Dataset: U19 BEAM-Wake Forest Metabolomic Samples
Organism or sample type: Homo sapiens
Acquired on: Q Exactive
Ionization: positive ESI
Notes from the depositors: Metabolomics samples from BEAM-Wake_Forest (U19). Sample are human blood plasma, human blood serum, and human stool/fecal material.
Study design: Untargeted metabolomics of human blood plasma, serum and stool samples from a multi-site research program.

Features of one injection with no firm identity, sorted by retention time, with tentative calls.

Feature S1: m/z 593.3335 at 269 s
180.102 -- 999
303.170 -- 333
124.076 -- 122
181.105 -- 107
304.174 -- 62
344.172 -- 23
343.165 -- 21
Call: Tentatively Urobilinogen, CCC1=C(C)C(Cc2[nH]c(Cc3[nH]c(CC4NC(=O)C(C)=C4CC)c(C)c3CCC(=O)O)c(CCC(=O)O)c2C)NC1=O (C33H44N4O6, [M+H]+). Likely class: Tetrapyrroles and derivatives. (p = 0.65).
Possible structures for C33H44N4O6 [M+H]+ (probability): Urobilinogen, CCC1=C(C)C(Cc2[nH]c(Cc3[nH]c(CC4NC(=O)C(C)=C4CC)c(C)c3CCC(=O)O)c(CCC(=O)O)c2C)NC1=O (0.65); CCC1=C(C)C(Cc2[nH]c(Cc3[nH]c(CC4NC(=O)C(CC)=C4C)c(C)c3CCC(=O)O)c(CCC(=O)O)c2C)NC1=O (0.06); none of these (0.29)
Peaks: 124.076 = C7H10NO+; 180.102 = C10H14NO2+; 303.170 = C17H23N2O3+

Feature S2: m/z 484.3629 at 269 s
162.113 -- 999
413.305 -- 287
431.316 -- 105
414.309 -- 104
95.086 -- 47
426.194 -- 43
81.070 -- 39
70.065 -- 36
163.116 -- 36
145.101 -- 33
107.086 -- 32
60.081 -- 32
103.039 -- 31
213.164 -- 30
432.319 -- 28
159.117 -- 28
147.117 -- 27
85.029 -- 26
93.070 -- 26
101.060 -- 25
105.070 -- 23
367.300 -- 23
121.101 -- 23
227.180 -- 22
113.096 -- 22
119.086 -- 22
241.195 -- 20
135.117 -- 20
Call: Best ion formula, uncertain: C27H50NO6+. Likely class: Steroids and steroid derivatives. (p = 0.83).
Peaks: 95.086 = C7H11+; 162.113 = C7H16NO3+; 413.305 = C27H41O3+ (H9NO3 lost); 431.316 = C27H43O4+ (2 H2O + NH3 lost)

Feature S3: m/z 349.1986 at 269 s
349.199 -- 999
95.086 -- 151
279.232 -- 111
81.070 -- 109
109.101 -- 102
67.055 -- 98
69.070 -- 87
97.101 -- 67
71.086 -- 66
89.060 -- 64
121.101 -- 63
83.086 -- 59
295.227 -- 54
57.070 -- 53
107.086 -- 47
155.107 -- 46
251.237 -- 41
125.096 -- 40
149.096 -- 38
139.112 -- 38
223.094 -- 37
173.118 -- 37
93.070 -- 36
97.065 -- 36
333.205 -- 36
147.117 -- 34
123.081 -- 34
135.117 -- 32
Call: Best ion formula, uncertain: C18H30NaO5+. (p = 0.57).
Peaks: 57.070 = C4H9+; 67.055 = C5H7+; 69.070 = C5H9+; 71.086 = C5H11+; 81.070 = C6H9+; 83.086 = C6H11+; 93.070 = C7H9+; 95.086 = C7H11+; 97.065 = C6H9O+; 97.101 = C7H13+; 107.086 = C8H11+; 109.101 = C8H13+; 121.101 = C9H13+; 123.081 = C8H11O+; 125.096 = C8H13O+; 135.117 = C10H15+; 139.112 = C9H15O+; 147.117 = C11H15+; 149.096 = C10H13O+; 155.107 = C9H15O2+ (C9H15NaO3 lost); 173.118 = C9H17O3+ (C9H13NaO2 lost); 223.094 = C10H16NaO4+ (C8H14O lost); 349.199 = precursor

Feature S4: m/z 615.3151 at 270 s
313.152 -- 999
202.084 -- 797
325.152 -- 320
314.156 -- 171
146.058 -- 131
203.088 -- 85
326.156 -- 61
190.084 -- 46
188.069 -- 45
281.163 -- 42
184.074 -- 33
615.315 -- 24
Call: Likely Urobilinogen, CCC1=C(C)C(Cc2[nH]c(Cc3[nH]c(CC4NC(=O)C(C)=C4CC)c(C)c3CCC(=O)O)c(CCC(=O)O)c2C)NC1=O (C33H44N4O6, [M+Na]+). Likely class: Tetrapyrroles and derivatives. (p = 0.73).
Possible structures for C33H44N4O6 [M+Na]+ (probability): Urobilinogen, CCC1=C(C)C(Cc2[nH]c(Cc3[nH]c(CC4NC(=O)C(C)=C4CC)c(C)c3CCC(=O)O)c(CCC(=O)O)c2C)NC1=O (0.73); CCC1=C(C)C(Cc2[nH]c(Cc3[nH]c(CC4NC(=O)C(CC)=C4C)c(C)c3CCC(=O)O)c(CCC(=O)O)c2C)NC1=O (0.08); none of these (0.19)
Peaks: 146.058 = C7H9NNaO+; 188.069 = C9H11NNaO2+; 190.084 = C9H13NNaO2+; 202.084 = C10H13NNaO2+; 281.163 = C16H22N2NaO+; 313.152 = C16H22N2NaO3+; 325.152 = C17H22N2NaO3+; 615.315 = precursor

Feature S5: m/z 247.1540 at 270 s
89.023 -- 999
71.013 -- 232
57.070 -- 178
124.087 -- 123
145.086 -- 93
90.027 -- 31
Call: Tentatively dibutyl (s)-malate, CCCCOC(=O)CC(O)C(=O)OCCCC (C12H22O5, [M+H]+). Likely class: Hydroxy acids and derivatives. (p = 0.67).
Possible structures for C12H22O5 [M+H]+ (probability): dibutyl (s)-malate, CCCCOC(=O)CC(O)C(=O)OCCCC (0.67); none of these (0.33)
Peaks: 57.070 = C4H9+ (C8H14O5 lost); 71.013 = C3H3O2+ (C9H20O3 lost); 89.023 = C3H5O3+ (C9H18O2 lost); 145.086 = C7H13O3+ (C5H10O2 lost)

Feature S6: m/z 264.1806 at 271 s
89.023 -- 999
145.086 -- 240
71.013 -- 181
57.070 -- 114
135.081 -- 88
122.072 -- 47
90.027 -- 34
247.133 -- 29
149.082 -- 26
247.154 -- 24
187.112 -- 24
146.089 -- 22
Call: Likely dibutyl (s)-malate, CCCCOC(=O)CC(O)C(=O)OCCCC (C12H22O5, [M+NH4]+). (p = 0.72).
Possible structures for C12H22O5 [M+NH4]+ (probability): dibutyl (s)-malate, CCCCOC(=O)CC(O)C(=O)OCCCC (0.72); none of these (0.28)
Peaks: 57.070 = C4H9+ from *CCCC; 71.013 = C3H3O2+ (C9H23NO3 lost); 89.023 = C3H5O3+ (C9H21NO2 lost); 135.081 = C9H11O+ (C3H15NO4 lost); 145.086 = C7H13O3+ (C5H13NO2 lost)

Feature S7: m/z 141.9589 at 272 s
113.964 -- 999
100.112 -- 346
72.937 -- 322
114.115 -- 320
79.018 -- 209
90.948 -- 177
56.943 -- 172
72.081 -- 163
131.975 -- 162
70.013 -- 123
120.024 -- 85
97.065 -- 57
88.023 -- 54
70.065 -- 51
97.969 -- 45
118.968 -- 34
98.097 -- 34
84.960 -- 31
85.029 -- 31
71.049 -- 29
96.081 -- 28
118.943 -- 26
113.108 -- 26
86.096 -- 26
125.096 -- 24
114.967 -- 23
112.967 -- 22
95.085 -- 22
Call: Reads as inorganic or metal-containing ion. (p = 0.80)

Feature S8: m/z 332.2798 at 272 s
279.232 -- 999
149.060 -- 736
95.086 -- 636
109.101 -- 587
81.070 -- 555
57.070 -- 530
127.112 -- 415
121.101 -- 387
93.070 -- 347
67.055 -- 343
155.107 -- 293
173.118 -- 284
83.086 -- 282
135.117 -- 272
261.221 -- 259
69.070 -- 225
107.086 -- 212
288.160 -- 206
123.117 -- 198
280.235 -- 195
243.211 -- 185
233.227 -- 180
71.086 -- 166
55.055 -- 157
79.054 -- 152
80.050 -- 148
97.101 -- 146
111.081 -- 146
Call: Tentatively the lipid FA 18:1;O2 (C18H34O4, [M+NH4]+). (p = 0.50).
Peaks: 55.055 = C4H7+; 57.070 = C4H9+; 67.055 = C5H7+; 69.070 = C5H9+; 71.086 = C5H11+; 79.054 = C6H7+; 81.070 = C6H9+; 83.086 = C6H11+; 93.070 = C7H9+; 95.086 = C7H11+; 97.101 = C7H13+; 107.086 = C8H11+; 109.101 = C8H13+; 111.081 = C7H11O+; 121.101 = C9H13+; 123.117 = C9H15+; 127.112 = C8H15O+; 135.117 = C10H15+ (C8H23NO4 lost); 155.107 = C9H15O2+ (C9H23NO2 lost); 173.118 = C9H17O3+ (C9H21NO lost); 233.227 = C17H29+ (CH9NO4 lost); 243.211 = C18H27+ (H11NO4 lost); 261.221 = C18H29O+ (H9NO3 lost); 279.232 = C18H31O2+ (2 H2O + NH3 lost)

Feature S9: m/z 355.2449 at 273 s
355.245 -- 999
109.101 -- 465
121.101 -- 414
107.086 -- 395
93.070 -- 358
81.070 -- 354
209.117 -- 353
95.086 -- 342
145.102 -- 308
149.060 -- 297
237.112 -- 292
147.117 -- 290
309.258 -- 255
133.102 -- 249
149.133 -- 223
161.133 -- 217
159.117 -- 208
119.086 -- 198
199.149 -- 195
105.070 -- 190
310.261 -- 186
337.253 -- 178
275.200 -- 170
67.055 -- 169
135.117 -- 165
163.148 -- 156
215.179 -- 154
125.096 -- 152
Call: By mass alone: 163.148 C12H19+, 161.133 C12H17+, 159.117 C12H15+, 149.133 C11H17+, 147.117 C11H15+, 145.102 C11H13+, 135.117 C10H15+, 133.102 C10H13+, 125.096 C8H13O+, 121.101 C9H13+, 119.086 C9H11+, 109.101 C8H13+, 107.086 C8H11+, 105.070 C8H9+, 95.086 C7H11+, 93.070 C7H9+, 81.070 C6H9+, 67.055 C5H7+. No formula scored well. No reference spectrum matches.

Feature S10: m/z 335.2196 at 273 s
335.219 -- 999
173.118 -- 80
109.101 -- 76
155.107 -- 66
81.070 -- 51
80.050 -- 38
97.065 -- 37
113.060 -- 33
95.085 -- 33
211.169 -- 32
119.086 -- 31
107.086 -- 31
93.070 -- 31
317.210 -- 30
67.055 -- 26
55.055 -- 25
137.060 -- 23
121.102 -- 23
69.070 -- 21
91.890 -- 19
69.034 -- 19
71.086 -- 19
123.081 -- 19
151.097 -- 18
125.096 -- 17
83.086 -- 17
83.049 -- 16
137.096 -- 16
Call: C18H32NaO4+; most likely C18H32O4 as [M+Na]+. No structure assigned. (p = 0.72).
Peaks: 55.055 = C4H7+; 67.055 = C5H7+; 69.034 = C4H5O+; 69.070 = C5H9+; 71.086 = C5H11+; 81.070 = C6H9+; 83.049 = C5H7O+; 83.086 = C6H11+; 93.070 = C7H9+; 95.085 = C7H11+; 97.065 = C6H9O+; 107.086 = C8H11+; 109.101 = C8H13+; 113.060 = C6H9O2+; 119.086 = C9H11+; 121.102 = C9H13+; 123.081 = C8H11O+; 125.096 = C8H13O+; 137.060 = C8H9O2+ (C10H23NaO2 lost); 137.096 = C9H13O+ (C9H19NaO3 lost); 151.097 = C6H15O4+ (C12H17Na lost); 155.107 = C9H15O2+ (C9H17NaO2 lost); 173.118 = C9H17O3+ (C9H15NaO lost); 211.169 = C13H23O2+ (C5H9NaO2 lost); 317.210 = C18H30NaO3+ (H2O lost); 335.219 = precursor

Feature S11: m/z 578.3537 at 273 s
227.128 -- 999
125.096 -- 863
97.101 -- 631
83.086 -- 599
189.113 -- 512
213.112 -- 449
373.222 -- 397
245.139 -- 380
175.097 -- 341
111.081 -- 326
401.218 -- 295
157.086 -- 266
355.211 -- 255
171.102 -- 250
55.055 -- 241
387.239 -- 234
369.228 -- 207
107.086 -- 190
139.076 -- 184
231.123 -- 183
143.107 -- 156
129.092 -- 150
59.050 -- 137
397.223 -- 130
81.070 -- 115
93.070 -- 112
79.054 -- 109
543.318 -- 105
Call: Best ion formula, uncertain: C28H52NO11+.
Peaks: 55.055 = C4H7+; 59.050 = C3H7O+; 79.054 = C6H7+; 81.070 = C6H9+; 83.086 = C6H11+; 93.070 = C7H9+; 97.101 = C7H13+; 107.086 = C8H11+; 111.081 = C7H11O+; 125.096 = C8H13O+; 129.092 = C7H13O2+; 139.076 = C8H11O2+; 143.107 = C8H15O2+; 157.086 = C8H13O3+; 171.102 = C9H15O3+; 175.097 = C8H15O4+; 189.113 = C9H17O4+; 213.112 = C11H17O4+; 227.128 = C12H19O4+; 231.123 = C11H19O5+; 245.139 = C12H21O5+; 355.211 = C19H31O6+; 369.228 = C20H33O6+; 373.222 = C19H33O7+; 387.239 = C20H35O7+ (C8H17NO4 lost); 401.218 = C20H33O8+ (C8H19NO3 lost); 543.318 = C28H47O10+ (H2O + NH3 lost)

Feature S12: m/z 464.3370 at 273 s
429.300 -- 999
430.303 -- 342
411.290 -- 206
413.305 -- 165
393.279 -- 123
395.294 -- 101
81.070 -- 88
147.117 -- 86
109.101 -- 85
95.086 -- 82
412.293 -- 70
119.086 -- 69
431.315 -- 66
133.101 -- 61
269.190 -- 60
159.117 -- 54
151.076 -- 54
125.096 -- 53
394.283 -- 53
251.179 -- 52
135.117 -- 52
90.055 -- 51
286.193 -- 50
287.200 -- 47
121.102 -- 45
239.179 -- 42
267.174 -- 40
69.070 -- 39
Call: Best ion formula, uncertain: C27H46NO5+. (p = 0.60).
Peaks: 81.070 = C6H9+; 90.055 = C3H8NO2+; 95.086 = C7H11+; 109.101 = C8H13+; 119.086 = C9H11+; 121.102 = C9H13+; 125.096 = C8H13O+; 133.101 = C10H13+; 135.117 = C10H15+; 147.117 = C11H15+; 151.076 = C9H11O2+; 159.117 = C12H15+; 239.179 = C18H23+; 251.179 = C19H23+; 287.200 = C19H27O2+ (C8H19NO3 lost); 393.279 = C27H37O2+ (H9NO3 lost); 411.290 = C27H39O3+ (2 H2O + NH3 lost); 429.300 = C27H41O4+ (H2O + NH3 lost)

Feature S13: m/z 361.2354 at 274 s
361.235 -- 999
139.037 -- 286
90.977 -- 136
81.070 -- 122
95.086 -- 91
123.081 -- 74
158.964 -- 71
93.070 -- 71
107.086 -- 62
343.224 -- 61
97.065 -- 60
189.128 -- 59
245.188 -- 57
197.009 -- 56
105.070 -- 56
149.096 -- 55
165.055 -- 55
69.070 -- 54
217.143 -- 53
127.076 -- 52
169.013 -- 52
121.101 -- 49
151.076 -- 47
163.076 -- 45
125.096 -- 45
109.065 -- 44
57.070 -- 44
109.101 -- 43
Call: C20H34NaO4+; most likely C20H34O4 as [M+Na]+. No structure assigned. (p = 0.90).
Peaks: 57.070 = C4H9+; 69.070 = C5H9+; 81.070 = C6H9+; 93.070 = C7H9+; 95.086 = C7H11+; 97.065 = C6H9O+; 105.070 = C8H9+; 107.086 = C8H11+; 109.065 = C7H9O+; 109.101 = C8H13+; 121.101 = C9H13+; 123.081 = C8H11O+; 125.096 = C8H13O+; 127.076 = C7H11O2+; 139.037 = C5H8NaO3+; 149.096 = C10H13O+; 151.076 = C9H11O2+; 163.076 = C10H11O2+ (C10H23NaO2 lost); 165.055 = C9H9O3+ (C11H25NaO lost); 189.128 = C13H17O+ (C7H17NaO3 lost); 217.143 = C11H21O4+ (C9H13Na lost); 245.188 = C15H26NaO+ (C5H8O3 lost); 343.224 = C20H32NaO3+ (H2O lost); 361.235 = precursor

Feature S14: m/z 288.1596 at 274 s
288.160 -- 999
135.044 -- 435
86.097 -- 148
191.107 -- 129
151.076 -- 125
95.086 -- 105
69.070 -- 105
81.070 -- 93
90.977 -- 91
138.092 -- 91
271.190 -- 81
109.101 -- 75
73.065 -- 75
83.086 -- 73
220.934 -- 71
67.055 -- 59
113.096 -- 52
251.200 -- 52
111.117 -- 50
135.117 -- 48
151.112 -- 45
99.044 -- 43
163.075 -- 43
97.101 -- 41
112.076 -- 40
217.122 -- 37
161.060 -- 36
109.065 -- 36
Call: Likely Piperanine, O=C(C=CCCc1ccc2c(c1)OCO2)N1CCCCC1 (C17H21NO3, [M+H]+). (p = 0.90).
Possible structures for C17H21NO3 [M+H]+ (probability): Piperanine, O=C(C=CCCc1ccc2c(c1)OCO2)N1CCCCC1 (0.90); CC(C)CNC(=O)C=CC=CCc1ccc2c(c1)OCO2 (0.04); none of these (0.06)
Peaks: 67.055 = C5H7+; 69.070 = C5H9+; 73.065 = C4H9O+; 81.070 = C6H9+; 83.086 = C6H11+; 86.097 = C5H12N+ from *N1CCCCC1; 95.086 = C7H11+ (C10H11NO3 lost); 97.101 = C7H13+ (C10H9NO3 lost); 99.044 = C5H7O2+ (C12H15NO lost); 109.065 = C7H9O+ (C10H13NO2 lost); 109.101 = C8H13+ (C9H9NO3 lost); 111.117 = C8H15+ (C9H7NO3 lost); 112.076 = C6H10NO+ from *C(=O)N1CCCCC1; 113.096 = C7H13O+ (C10H9NO2 lost); 135.044 = C8H7O2+ methylenedioxybenzyl or methoxybenzoyl; 135.117 = C10H15+ (C7H7NO3 lost); 138.092 = C8H12NO+ from *C=CC(=O)N1CCCCC1; 151.076 = C9H11O2+ from *CCc1ccc2c(c1)OCO2; 151.112 = C10H15O+ (C7H7NO2 lost); 161.060 = C10H9O2+ (C7H13NO lost); 163.075 = C10H11O2+ (C7H11NO lost); 191.107 = C12H15O2+ (C5H7NO lost); 217.122 = C14H17O2+ (C3H5NO lost); 288.160 = precursor

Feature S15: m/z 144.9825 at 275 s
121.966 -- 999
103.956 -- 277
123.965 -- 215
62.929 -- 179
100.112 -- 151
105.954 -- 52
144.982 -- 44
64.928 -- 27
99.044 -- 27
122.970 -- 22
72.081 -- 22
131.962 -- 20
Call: Reads as inorganic or metal-containing ion. (p = 0.80)

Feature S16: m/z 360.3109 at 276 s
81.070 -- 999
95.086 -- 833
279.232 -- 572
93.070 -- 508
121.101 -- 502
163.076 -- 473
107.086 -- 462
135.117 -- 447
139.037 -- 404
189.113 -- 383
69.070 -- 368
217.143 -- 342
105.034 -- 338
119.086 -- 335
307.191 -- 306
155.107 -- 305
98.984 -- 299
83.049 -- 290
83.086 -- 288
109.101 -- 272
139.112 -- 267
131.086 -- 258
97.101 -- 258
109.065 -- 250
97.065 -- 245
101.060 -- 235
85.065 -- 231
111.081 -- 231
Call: C20H42NO4+; most likely C20H38O4 as [M+NH4]+. No structure assigned. (p = 0.84).
Peaks: 69.070 = C5H9+; 81.070 = C6H9+; 83.049 = C5H7O+; 83.086 = C6H11+; 85.065 = C5H9O+; 93.070 = C7H9+; 95.086 = C7H11+; 97.065 = C6H9O+; 97.101 = C7H13+; 101.060 = C5H9O2+; 105.034 = C7H5O+; 107.086 = C8H11+; 109.065 = C7H9O+; 109.101 = C8H13+; 111.081 = C7H11O+; 119.086 = C9H11+; 121.101 = C9H13+; 131.086 = C10H11+; 135.117 = C10H15+; 139.112 = C9H15O+; 155.107 = C9H15O2+; 189.113 = C9H17O4+ (C11H25N lost); 217.143 = C11H21O4+ (C9H21N lost); 279.232 = C18H31O2+ (C2H11NO2 lost)

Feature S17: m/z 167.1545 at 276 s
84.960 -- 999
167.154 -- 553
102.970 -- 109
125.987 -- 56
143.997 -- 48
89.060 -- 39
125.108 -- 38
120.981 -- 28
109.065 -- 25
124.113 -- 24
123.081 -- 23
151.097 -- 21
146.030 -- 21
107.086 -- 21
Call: Best ion formula, uncertain: C10H19N2+. This spectrum alone may not be enough to confirm it. Much of the strong signal is not assigned to this ion.

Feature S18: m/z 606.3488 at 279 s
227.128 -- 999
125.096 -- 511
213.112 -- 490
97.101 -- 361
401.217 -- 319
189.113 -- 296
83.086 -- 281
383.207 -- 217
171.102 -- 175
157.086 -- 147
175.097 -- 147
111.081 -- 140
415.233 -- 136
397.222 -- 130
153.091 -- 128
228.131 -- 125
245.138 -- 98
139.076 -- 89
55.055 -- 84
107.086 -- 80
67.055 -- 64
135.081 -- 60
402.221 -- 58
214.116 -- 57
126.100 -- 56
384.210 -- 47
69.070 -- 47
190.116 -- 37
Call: Best ion formula, uncertain: C29H52NO12+.
Peaks: 55.055 = C4H7+; 67.055 = C5H7+; 69.070 = C5H9+; 83.086 = C6H11+; 97.101 = C7H13+; 107.086 = C8H11+; 111.081 = C7H11O+; 125.096 = C8H13O+; 135.081 = C9H11O+; 139.076 = C8H11O2+; 153.091 = C9H13O2+; 157.086 = C8H13O3+; 171.102 = C9H15O3+; 175.097 = C8H15O4+; 189.113 = C9H17O4+; 213.112 = C11H17O4+; 227.128 = C12H19O4+; 245.138 = C12H21O5+; 383.207 = C20H31O7+; 397.222 = C21H33O7+; 401.217 = C20H33O8+; 415.233 = C21H35O8+ (C8H17NO4 lost)

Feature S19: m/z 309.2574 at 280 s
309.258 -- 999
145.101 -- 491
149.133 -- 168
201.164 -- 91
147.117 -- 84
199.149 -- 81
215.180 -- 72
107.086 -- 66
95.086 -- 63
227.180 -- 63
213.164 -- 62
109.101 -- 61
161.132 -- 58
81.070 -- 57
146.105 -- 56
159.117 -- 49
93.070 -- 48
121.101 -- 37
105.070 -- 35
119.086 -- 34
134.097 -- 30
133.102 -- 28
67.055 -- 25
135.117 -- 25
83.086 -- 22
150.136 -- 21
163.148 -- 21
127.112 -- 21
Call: Best ion formula, uncertain: C23H33+. Possibly formed in the source. (p = 0.87).
Peaks: 67.055 = C5H7+; 81.070 = C6H9+; 83.086 = C6H11+; 93.070 = C7H9+; 95.086 = C7H11+; 105.070 = C8H9+; 107.086 = C8H11+; 109.101 = C8H13+; 119.086 = C9H11+ (C14H22 lost); 121.101 = C9H13+ (C14H20 lost); 133.102 = C10H13+ (C13H20 lost); 135.117 = C10H15+ (C13H18 lost); 145.101 = C11H13+ (C12H20 lost); 147.117 = C11H15+ (C12H18 lost); 149.133 = C11H17+ (C12H16 lost); 159.117 = C12H15+ (C11H18 lost); 161.132 = C12H17+ (C11H16 lost); 163.148 = C12H19+ (C11H14 lost); 199.149 = C15H19+ (C8H14 lost); 201.164 = C15H21+ (C8H12 lost); 213.164 = C16H21+ (C7H12 lost); 215.180 = C16H23+ (C7H10 lost); 227.180 = C17H23+ (C6H10 lost); 309.258 = precursor
